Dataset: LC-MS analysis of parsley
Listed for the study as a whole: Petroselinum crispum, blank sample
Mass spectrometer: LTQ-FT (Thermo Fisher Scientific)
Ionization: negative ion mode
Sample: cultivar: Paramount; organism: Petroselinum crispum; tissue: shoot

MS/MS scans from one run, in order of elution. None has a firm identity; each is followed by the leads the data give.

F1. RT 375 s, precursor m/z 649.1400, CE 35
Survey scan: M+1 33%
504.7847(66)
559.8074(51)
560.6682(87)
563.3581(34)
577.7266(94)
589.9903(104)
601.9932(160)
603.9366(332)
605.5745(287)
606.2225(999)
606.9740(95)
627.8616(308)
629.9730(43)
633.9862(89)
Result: Likely inorganic or metal-containing ion.

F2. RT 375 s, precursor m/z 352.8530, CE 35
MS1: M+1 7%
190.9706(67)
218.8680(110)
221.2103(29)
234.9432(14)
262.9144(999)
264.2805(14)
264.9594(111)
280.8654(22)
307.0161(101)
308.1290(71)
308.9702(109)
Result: Likely inorganic or metal-containing ion.

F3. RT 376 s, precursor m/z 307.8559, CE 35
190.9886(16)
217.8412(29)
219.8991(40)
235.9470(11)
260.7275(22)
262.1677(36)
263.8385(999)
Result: Likely inorganic or metal-containing ion.

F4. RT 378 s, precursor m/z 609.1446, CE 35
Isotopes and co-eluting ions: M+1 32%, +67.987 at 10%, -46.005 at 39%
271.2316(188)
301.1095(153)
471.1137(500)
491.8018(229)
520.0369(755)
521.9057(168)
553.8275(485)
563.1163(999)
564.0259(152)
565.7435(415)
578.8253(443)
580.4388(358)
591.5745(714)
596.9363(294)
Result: Peaks explained: 471.1137 C20H23O13-, 301.1095 C17H17O5-. Best ion formula, uncertain: C27H29O16-. Some main peaks are unassigned, so the spectrum may be mixed.

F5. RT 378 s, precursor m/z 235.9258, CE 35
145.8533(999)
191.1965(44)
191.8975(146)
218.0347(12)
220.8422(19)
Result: Likely inorganic or metal-containing ion.

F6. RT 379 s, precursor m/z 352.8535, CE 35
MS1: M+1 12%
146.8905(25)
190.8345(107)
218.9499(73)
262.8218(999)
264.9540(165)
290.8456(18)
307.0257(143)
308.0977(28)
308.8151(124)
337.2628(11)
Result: Likely inorganic or metal-containing ion.

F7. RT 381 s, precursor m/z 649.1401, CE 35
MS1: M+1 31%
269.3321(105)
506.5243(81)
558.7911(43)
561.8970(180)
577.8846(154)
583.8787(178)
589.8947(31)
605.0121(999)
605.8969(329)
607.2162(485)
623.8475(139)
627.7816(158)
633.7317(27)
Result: Likely inorganic or metal-containing ion.

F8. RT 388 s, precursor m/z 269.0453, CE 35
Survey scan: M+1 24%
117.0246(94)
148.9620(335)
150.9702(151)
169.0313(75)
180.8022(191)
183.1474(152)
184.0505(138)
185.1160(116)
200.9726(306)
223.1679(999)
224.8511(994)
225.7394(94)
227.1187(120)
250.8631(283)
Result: Best ion formula, uncertain: C15H9O5-. Some main peaks are unassigned, so the spectrum may be mixed.
